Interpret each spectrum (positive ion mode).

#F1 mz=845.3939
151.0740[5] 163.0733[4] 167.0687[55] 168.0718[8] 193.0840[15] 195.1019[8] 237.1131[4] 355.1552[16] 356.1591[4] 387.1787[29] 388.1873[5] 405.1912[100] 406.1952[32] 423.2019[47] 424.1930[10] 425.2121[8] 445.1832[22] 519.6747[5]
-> Tentative composition C44H61O16+. This ion alone may not settle the call. Estimated probability 0.66. Retention 2.8 min.
Peaks:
- 445.1832 C24H29O8+
- 423.2019 C22H31O8+
- 387.1787 C22H27O6+
- 237.1131 C13H17O4+
- 195.1019 C11H15O3+
- 193.0840 C11H13O3+
- 167.0687 C9H11O3+
- 163.0733 C10H11O2+
- 151.0740 C9H11O2+

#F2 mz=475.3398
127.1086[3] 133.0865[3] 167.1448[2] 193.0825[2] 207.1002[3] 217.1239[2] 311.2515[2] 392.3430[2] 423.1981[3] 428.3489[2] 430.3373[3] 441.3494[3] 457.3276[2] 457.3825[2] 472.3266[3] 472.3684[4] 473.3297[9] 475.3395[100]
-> Losses from the precursor: H2O to 457.3276, H2S to 441.3494. No confident formula. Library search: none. Retention 5.3 min.

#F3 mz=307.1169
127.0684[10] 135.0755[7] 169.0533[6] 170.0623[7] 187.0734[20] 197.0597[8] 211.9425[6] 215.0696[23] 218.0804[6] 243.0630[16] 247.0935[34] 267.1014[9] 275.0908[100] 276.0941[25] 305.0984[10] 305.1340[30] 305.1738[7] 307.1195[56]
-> Tentative composition C16H19O6+. Estimated probability 0.59. Retention 3.1 min.
Peaks:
- 307.1195 C16H19O6+ (precursor)
- 275.0908 C15H15O5+ (loss of CH4O)
- 247.0935 C14H15O4+ (loss of C2H4O2)
- 243.0630 C14H11O4+ (loss of C2H8O2)
- 215.0696 C13H11O3+ (loss of C3H8O3)
- 197.0597 C13H9O2+
- 187.0734 C12H11O2+

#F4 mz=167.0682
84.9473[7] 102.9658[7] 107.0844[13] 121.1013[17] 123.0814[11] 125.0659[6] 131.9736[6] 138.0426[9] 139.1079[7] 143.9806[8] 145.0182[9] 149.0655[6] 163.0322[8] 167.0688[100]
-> Tentative composition C9H11O3+. May be an in-source fragment. Retention 2.3 min.

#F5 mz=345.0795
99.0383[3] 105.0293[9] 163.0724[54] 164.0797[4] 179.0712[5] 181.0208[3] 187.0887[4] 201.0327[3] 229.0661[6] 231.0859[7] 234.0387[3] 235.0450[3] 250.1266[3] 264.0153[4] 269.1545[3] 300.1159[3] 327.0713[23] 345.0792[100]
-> Tentative formulas, best first: C11H19N2NaO7P+ (score 0.30, explains 85%). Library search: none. Retention 0.3 min.

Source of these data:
Organism: Homo sapiens
Instrument: maXis
Material: skin
Clinical group: healthy
Study: DrugMetabolism
MassIVE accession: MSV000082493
